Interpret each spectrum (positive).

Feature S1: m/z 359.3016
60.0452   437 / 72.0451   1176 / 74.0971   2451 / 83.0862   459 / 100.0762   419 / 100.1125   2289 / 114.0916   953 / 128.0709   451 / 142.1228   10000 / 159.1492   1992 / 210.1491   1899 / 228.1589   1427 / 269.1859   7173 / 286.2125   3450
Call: Formula candidates: C18H39N4O3+ (score 0.24, explains 77%). Low-mass fragments fit 159.1492 C8H19N2O+, 142.1228 C8H16NO+, 114.0916 C6H12NO+, 100.1125 C6H14N+, 74.0971 C4H12N+, 72.0451 C3H6NO+. Eluted at 155 s.

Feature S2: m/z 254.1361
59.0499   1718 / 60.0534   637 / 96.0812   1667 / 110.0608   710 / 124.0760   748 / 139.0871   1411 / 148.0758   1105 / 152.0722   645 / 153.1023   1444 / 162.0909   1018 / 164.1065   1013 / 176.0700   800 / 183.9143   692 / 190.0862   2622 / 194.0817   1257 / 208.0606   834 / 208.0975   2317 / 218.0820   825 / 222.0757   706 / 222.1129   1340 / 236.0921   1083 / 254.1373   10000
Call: Ion formula C11H21NNaO4+; adduct and structure open. Another ion of the same compound would help confirm this. Eluted at 149 s.

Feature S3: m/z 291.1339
114.0917   1295 = C6H12NO+ / 121.0648   707 = C8H9O+ / 145.1011   941 = C11H13+ / 157.1012   928 = C12H13+ / 171.0801   692 = C12H11O+ / 173.0961   702 = C12H13O+ / 185.0956   747 / 187.0872   2944 = C11H11N2O+ / 188.0710   712 = C11H10NO2+ / 199.0751   838 = C13H11O2+ / 217.0864   751 = C13H13O3+ / 218.0989   1184 / 228.1012   781 / 230.1174   1094 = C14H16NO2+ / 245.0885   835 / 245.1215   811 / 246.1118   1501 / 255.0771   1483 / 273.0854   2295 / 273.1205   1093 / 274.1077   1080 = C15H16NO4+ / 291.1331   10000 = precursor
Call: Ion formula probably C15H19N2O4+. Eluted at 154 s.

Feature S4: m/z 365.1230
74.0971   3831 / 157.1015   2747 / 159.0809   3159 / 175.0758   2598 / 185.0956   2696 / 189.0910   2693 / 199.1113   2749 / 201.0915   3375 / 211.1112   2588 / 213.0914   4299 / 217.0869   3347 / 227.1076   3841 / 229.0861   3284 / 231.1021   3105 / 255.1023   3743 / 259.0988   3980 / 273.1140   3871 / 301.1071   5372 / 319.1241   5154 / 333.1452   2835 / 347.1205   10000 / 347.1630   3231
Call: Losses from the precursor: CH2O2 + H2O to 301.1071, C6H8O6 to 189.0910. Low-mass fragments fit 157.1015 C12H13+, 74.0971 C4H12N+. Eluted at 146 s.

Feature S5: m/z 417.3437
69.0703   542 = C5H9+ / 74.0971   2306 = C4H12N+ / 83.0499   307 / 86.0968   1323 = C5H12N+ / 96.0809   775 = C6H10N+ / 114.0916   10000 = C6H12NO+ / 128.0710   500 = C6H10NO2+ / 131.1181   1859 = C6H15N2O+ / 186.1492   422 = C10H20NO2+ / 189.0549   313 / 195.1499   408 = C11H19N2O+ / 196.1329   1076 = C11H18NO2+ / 214.1444   2673 = C11H20NO3+ / 215.1076   355 / 227.1753   2266 = C12H23N2O2+ / 228.1593   595 = C12H22NO3+ / 241.1546   1255 / 244.2022   4175 = C12H26N3O2+ / 326.2440   4165 / 327.2278   1864 / 344.2545   3337 = C17H34N3O4+
Call: Ion formula probably C21H45N4O4+. Another ion of the same compound would help confirm this. Eluted at 160 s.

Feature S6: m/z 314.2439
57.0706   958 = C4H9+ / 69.0705   553 = C5H9+ / 74.0971   10000 = C4H12N+ / 83.0497   429 = C5H7O+ / 88.0399   374 / 96.0813   496 = C6H10N+ / 111.0444   337 / 114.0917   4861 = C6H12NO+ / 115.0948   383 / 140.0703   335 / 157.0974   628 = C7H13N2O2+ / 206.1177   518 / 208.0977   313 / 222.1127   305 / 224.1279   4224 / 228.1595   542 = C12H22NO3+ / 241.1548   5527 = C12H21N2O3+ / 241.1895   470 / 246.1702   300 / 250.1078   357 / 268.1179   334 / 296.1139   629
Call: Ion formula probably C16H32N3O3+. Eluted at 149 s.

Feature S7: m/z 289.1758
71.0498   844 = C4H7O+ / 74.0971   829 = C4H12N+ / 84.0812   647 = C5H10N+ / 85.0654   870 = C5H9O+ / 96.0813   1659 = C6H10N+ / 99.0446   1522 = C5H7O2+ / 109.0288   732 = C6H5O2+ / 113.0599   710 = C6H9O2+ / 114.0916   10000 = C6H12NO+ / 124.0757   493 = C7H10NO+ / 127.0393   823 = C6H7O3+ / 130.0865   1632 = C6H12NO2+ / 141.0549   983 = C7H9O3+ / 150.0913   1541 = C9H12NO+ / 171.0800   501 = C12H11O+ / 201.0912   486 / 222.1118   616 / 240.1229   5322 = C12H18NO4+ / 243.1029   739 / 254.1384   1782 / 257.1502   916 = C12H21N2O4+ / 271.1087   1598
Call: Ion formula probably C13H25N2O5+. Eluted at 160 s.

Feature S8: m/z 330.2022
74.0970   2603 = C4H12N+ / 83.0861   1556 = C6H11+ / 86.0608   1135 = C4H8NO+ / 100.0761   1440 = C5H10NO+ / 100.1125   10000 = C6H14N+ / 111.0442   1505 = C6H7O2+ / 117.1389   1112 = C6H17N2+ / 126.0916   996 = C7H12NO+ / 128.0707   1785 = C6H10NO2+ / 142.1228   6426 = C8H16NO+ / 159.1493   1526 = C8H19N2O+ / 168.1384   5752 = C10H18NO+ / 182.1539   2148 = C11H20NO+ / 185.1654   1329 = C10H21N2O+ / 186.1117   1202 / 186.1489   1689 = C10H20NO2+ / 210.1491   3032 = C12H20NO2+ / 244.2016   1378 / 269.1859   1484 = C14H25N2O3+ / 312.2279   5522 / 313.2121   9307 / 330.2072   3474 = precursor
Call: Ion formula C15H28N3O5+; adduct and structure open. This scan alone may not settle the call. Eluted at 154 s.

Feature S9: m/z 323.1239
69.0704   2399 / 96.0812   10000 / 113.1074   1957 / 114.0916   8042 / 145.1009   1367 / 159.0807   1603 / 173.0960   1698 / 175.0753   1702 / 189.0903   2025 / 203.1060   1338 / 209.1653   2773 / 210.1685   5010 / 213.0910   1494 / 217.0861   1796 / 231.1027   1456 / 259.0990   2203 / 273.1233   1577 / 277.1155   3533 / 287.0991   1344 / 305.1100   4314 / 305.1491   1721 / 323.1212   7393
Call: Low-mass fragments fit 114.0916 C6H12NO+, 113.1074 C6H13N2+, 96.0812 C6H10N+, 69.0704 C5H9+. Eluted at 144 s.

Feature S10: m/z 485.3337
74.0971   1654 = C4H12N+ / 96.0809   1409 = C6H10N+ / 111.0446   527 = C6H7O2+ / 113.1072   784 = C6H13N2+ / 114.0917   7803 = C6H12NO+ / 131.1183   655 = C6H15N2O+ / 206.1174   715 = C12H16NO2+ / 209.1648   615 = C12H21N2O+ / 219.0644   695 / 224.1282   1383 = C12H18NO3+ / 227.1757   3076 = C12H23N2O2+ / 228.1588   518 / 242.1377   1238 = C10H18N4O3+• / 244.2014   672 / 259.1658   700 = C12H23N2O4+ / 340.2583   749 / 354.2371   650 / 355.2226   762 / 357.2860   549 = C18H37N4O3+ / 372.2503   1630 = C18H34N3O5+ / 467.3253   889 = C24H43N4O5+ / 485.3330   10000 = precursor
Call: Ion C24H45N4O6+, likely [M+H]+ of C24H44N4O6; structure open. Eluted at 144 s.

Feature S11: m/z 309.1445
124.0761   2374 = C7H10NO+ / 145.1016   1984 = C11H13+ / 147.0807   1981 = C10H11O+ / 159.0806   1808 = C11H11O+ / 161.0963   1653 = C11H13O+ / 162.0914   2296 = C10H12NO+ / 173.0964   2108 = C12H13O+ / 175.0755   3022 = C11H11O2+ / 180.1022   1642 = C10H14NO2+ / 199.0758   1544 = C13H11O2+ / 203.0702   2021 = C12H11O3+ / 217.0865   1715 = C13H13O3+ / 218.0809   1852 = C12H12NO3+ / 220.0971   1586 = C12H14NO3+ / 221.0929   1514 = C11H13N2O3+ / 246.0765   1793 = C13H12NO4+ / 263.0986   2371 / 263.1384   3391 / 277.1192   1776 = C14H17N2O4+ / 291.0971   6338 / 291.1339   3416 = C15H19N2O4+ / 309.1445   10000 = precursor
Call: Ion formula probably C15H21N2O5+. Eluted at 146 s.

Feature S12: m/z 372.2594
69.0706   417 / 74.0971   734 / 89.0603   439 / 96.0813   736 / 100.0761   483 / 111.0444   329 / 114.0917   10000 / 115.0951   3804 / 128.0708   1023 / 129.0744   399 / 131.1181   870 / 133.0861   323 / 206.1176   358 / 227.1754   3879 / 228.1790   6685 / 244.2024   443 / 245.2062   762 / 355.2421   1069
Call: Ion formula C16H38NO8+; adduct and structure open. This scan alone may not settle the call. Eluted at 153 s.

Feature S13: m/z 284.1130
60.0451   3953 = C2H6NO+ / 74.0971   321 / 93.0704   319 / 105.0705   413 = C8H9+ / 107.0858   2554 = C8H11+ / 131.0856   437 = C10H11+ / 133.0652   973 = C9H9O+ / 147.0813   325 / 151.0755   2129 = C9H11O2+ / 164.1071   584 = C10H14NO+ / 174.0910   356 / 177.0913   367 / 178.0872   463 = C10H12NO2+ / 192.1021   4109 = C11H14NO2+ / 194.1179   329 / 202.0865   338 / 206.0819   356 / 220.0967   1120 = C12H14NO3+ / 238.1074   3738 = C12H16NO4+ / 266.1024   10000 = C13H16NO5+ / 269.9791   381 / 284.1122   1581 = precursor
Call: Ion C13H18NO6+, likely [M+H]+ of C13H17NO6; structure open. Eluted at 148 s.

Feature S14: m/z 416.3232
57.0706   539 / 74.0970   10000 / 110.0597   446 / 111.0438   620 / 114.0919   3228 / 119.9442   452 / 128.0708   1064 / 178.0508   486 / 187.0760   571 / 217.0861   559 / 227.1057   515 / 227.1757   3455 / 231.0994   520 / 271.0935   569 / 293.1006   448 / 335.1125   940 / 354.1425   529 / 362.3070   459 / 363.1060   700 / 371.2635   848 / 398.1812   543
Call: Low-mass fragments fit 128.0708 C6H10NO2+, 114.0919 C6H12NO+, 74.0970 C4H12N+, 57.0706 C4H9+. Eluted at 154 s.

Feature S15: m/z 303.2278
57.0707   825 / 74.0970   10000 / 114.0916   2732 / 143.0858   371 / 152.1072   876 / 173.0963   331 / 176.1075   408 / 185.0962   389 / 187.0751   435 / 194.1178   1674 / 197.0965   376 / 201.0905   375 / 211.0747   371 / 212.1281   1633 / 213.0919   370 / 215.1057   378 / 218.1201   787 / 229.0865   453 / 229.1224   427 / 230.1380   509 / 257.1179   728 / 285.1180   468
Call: Formula candidates: C15H31N2O4+ (score 0.21, explains 34%). Low-mass fragments fit 114.0916 C6H12NO+, 74.0970 C4H12N+. Eluted at 158 s.

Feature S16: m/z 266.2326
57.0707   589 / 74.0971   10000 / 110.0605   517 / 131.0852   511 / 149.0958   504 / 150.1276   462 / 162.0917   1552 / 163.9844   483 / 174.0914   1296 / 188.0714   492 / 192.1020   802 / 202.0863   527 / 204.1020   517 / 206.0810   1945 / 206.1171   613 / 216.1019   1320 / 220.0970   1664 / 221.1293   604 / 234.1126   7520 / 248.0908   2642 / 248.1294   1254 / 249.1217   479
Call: Ion formula probably C13H32NO4+. The call may need more than this one scan. Eluted at 156 s.

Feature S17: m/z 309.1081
124.0763   2441 = C7H10NO+ / 147.0800   3390 = C10H11O+ / 149.0963   2219 = C10H13O+ / 159.0805   3111 = C11H11O+ / 162.0911   3713 = C10H12NO+ / 175.0755   4840 = C11H11O2+ / 180.1025   2385 = C10H14NO2+ / 189.0914   2525 = C12H13O2+ / 203.0706   2773 = C12H11O3+ / 217.0850   5277 / 218.0815   2548 = C12H12NO3+ / 220.0975   2309 = C12H14NO3+ / 245.0840   2668 / 246.0777   2634 = C13H12NO4+ / 263.1011   3067 / 263.1393   4234 / 264.0866   2322 = C13H14NO5+ / 277.1191   2834 / 291.0974   10000 / 291.1341   5991 / 292.0821   2914 = C14H14NO6+ / 309.1049   7179
Call: Ion C14H17N2O6+, likely [M+H]+ of C14H16N2O6; structure open. Eluted at 146 s.
Chance of each structure for C14H16N2O6 [M+H]+: Indicaxanthin, O=C([O-])C1=CC(=CC=[N+]2CCCC2C(=O)O)CC(C(=O)O)N1 (0.10); other (0.90)

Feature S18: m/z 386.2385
57.0705   871 = C4H9+ / 74.0971   10000 / 89.0602   1632 = C4H9O2+ / 103.0394   1445 = C4H7O3+ / 110.0600   1398 / 114.0916   3535 / 128.0709   1022 / 133.1011   1465 = C10H13+ / 153.0556   754 = C8H9O3+ / 159.0802   863 = C11H11O+ / 173.0945   737 / 223.8587   974 / 241.1539   875 / 243.1003   846 / 259.0961   859 / 287.0912   953 / 290.1039   888 / 305.1007   1453 / 322.0922   720 / 323.1108   776 / 351.1082   1532 / 368.1340   1281
Call: Ion formula probably C16H36NO9+. This scan alone may not settle the call. Eluted at 159 s.

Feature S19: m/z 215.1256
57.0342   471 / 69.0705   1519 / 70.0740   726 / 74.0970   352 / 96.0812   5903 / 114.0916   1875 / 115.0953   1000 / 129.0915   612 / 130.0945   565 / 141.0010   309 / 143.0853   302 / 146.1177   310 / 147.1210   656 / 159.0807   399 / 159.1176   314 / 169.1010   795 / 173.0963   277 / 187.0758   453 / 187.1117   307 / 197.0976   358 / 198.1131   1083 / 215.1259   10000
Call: Ion formula probably C9H20NaO4+. Another ion of the same compound would help confirm this. Eluted at 150 s.

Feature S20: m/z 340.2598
69.0705   2085 = C5H9+ / 74.0971   3257 = C4H12N+ / 79.0549   544 = C6H7+ / 96.0813   8496 = C6H10N+ / 97.0652   597 = C6H9O+ / 113.1076   3367 = C6H13N2+ / 114.0917   10000 = C6H12NO+ / 115.0753   432 = C6H11O2+ / 182.1179   462 = C10H16NO2+ / 196.1336   403 = C11H18NO2+ / 209.1649   9487 = C12H21N2O+ / 210.1129   721 = C11H16NO3+ / 226.1916   1096 = C12H24N3O+ / 227.1756   5112 = C12H23N2O2+ / 228.1596   792 = C12H22NO3+ / 322.1306   545 / 322.2488   5303 = C18H32N3O2+ / 340.2589   9243 = precursor
Call: Likely O=C1CCCCCNC(=O)CCCCCNC(=O)CCCCCN1 (C18H33N3O3, [M+H]+). Eluted at 153 s.
Chance of each structure for C18H33N3O3 [M+H]+: O=C1CCCCCNC(=O)CCCCCNC(=O)CCCCCN1 (0.74); other (0.26)

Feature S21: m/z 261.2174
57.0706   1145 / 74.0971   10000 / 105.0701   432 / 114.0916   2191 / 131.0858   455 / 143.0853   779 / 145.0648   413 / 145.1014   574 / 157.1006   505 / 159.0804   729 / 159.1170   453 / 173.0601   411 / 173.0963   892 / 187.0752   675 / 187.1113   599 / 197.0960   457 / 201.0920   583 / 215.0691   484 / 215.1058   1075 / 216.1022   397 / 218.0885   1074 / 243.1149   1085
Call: Formula candidates: C13H29N2O3+ (score 0.29, explains 36%). Low-mass fragments fit 114.0916 C6H12NO+, 74.0971 C4H12N+, 57.0706 C4H9+. Eluted at 159 s.

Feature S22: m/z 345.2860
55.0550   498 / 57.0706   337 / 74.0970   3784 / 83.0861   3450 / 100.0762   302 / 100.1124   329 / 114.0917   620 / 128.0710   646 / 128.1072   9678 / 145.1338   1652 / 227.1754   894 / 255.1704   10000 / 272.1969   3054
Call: Formula candidates: C17H37N4O3+ (score 0.31, explains 71%). Low-mass fragments fit 145.1338 C7H17N2O+, 128.1072 C7H14NO+, 128.0710 C6H10NO2+, 114.0917 C6H12NO+, 83.0861 C6H11+, 74.0970 C4H12N+. Eluted at 145 s.

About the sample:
Source given for the study: environmental samples
Mass spectrometer: Q Exactive HF
Study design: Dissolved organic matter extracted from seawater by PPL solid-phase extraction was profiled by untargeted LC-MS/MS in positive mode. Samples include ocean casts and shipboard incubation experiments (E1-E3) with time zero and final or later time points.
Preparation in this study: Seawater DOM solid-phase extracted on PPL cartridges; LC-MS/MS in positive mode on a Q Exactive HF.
This injection: extract: PPL solid-phase extraction; setting: incubation experiment E1; method: LC-MS/MS positive mode, Q Exactive HF; material: seawater dissolved organic matter
Study: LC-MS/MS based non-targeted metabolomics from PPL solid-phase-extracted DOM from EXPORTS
